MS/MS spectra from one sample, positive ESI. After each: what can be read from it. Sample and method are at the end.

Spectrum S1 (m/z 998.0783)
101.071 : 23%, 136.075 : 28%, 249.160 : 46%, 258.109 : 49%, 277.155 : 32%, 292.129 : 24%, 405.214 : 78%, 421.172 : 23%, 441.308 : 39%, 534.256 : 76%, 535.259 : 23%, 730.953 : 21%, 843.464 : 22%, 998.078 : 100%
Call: Fragments with one fitting formula: 136.075 C8H10NO+, 101.071 C4H9N2O+. Often a marker: 136.075 (tyrosine immonium); isomers are possible. Elutes at 4.9 min.

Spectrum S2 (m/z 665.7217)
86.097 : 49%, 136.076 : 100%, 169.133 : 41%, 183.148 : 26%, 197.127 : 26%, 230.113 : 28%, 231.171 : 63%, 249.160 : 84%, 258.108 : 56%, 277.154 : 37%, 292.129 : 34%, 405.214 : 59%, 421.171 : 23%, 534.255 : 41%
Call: Fragments with one fitting formula: 169.133 C9H17N2O+, 136.076 C8H10NO+. Often a marker: 136.076 (tyrosine immonium); isomers are possible. Elutes at 4.9 min.

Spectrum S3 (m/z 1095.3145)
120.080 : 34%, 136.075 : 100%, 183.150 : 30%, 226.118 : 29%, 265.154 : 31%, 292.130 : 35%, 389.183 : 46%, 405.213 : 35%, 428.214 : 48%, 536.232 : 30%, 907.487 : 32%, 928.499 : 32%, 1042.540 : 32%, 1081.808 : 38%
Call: Fragments with one fitting formula: 120.080 C8H10N+. Often a marker: 120.080 (phenylalanine immonium); isomers are possible. Elutes at 5.0 min.

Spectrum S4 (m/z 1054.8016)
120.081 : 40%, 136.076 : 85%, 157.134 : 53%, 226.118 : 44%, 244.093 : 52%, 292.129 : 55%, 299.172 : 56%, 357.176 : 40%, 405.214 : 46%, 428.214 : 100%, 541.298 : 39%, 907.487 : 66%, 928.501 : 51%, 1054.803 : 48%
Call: Fragments with one fitting formula: 157.134 C8H17N2O+, 136.076 C8H10NO+, 120.081 C8H10N+. Often a marker: 136.076 (tyrosine immonium), 120.081 (phenylalanine immonium); isomers are possible. Elutes at 5.0 min.

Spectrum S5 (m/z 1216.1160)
120.082 : 7%, 136.077 : 12% (C8H10NO+), 169.134 : 9% (C9H17N2O+), 211.146 : 7%, 231.097 : 9% (C9H15N2O5+), 244.128 : 22%, 278.146 : 8%, 341.182 : 100% (C17H27NO6+•), 342.186 : 19%, 526.271 : 11%, 527.279 : 19%, 537.306 : 7%, 583.330 : 7%, 638.353 : 8%
Call: Best ion formula, uncertain: C76H147N2O8+. (p = 0.51). Elutes at 5.1 min.

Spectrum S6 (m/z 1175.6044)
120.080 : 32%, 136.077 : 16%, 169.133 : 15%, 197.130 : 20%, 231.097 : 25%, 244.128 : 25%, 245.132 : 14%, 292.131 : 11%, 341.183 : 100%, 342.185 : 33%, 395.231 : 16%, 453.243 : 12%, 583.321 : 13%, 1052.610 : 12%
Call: Fragments with one fitting formula: 120.080 C8H10N+. Often a marker: 120.080 (phenylalanine immonium); isomers are possible. Elutes at 5.1 min.

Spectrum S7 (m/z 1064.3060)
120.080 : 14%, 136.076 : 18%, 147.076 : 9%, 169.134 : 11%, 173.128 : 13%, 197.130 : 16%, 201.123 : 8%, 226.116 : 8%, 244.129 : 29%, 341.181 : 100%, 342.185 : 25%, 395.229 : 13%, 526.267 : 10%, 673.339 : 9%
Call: Fragments with one fitting formula: 169.134 C9H17N2O+, 147.076 C5H11N2O3+, 136.076 C8H10NO+. Often a marker: 136.076 (tyrosine immonium); isomers are possible. Elutes at 5.1 min.

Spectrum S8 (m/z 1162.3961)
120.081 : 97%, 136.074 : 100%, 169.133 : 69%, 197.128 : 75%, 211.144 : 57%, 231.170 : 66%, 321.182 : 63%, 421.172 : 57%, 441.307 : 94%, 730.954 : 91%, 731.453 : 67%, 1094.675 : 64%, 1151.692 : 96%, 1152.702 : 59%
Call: Fragments with one fitting formula: 169.133 C9H17N2O+, 120.081 C8H10N+. Often a marker: 120.081 (phenylalanine immonium); isomers are possible. Elutes at 5.2 min.

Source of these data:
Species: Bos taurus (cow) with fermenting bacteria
Acquired on: maXis
This injection: method: C18 reverse phase, positive ESI, maXis Impact; material: yogurt; brand: Oikos; extract: ethanol-water (19:1)
Data set: Sytem wide MS class 2018 Food group 4 milk yogurt
Tags: yogurt, milk, food, GFOP
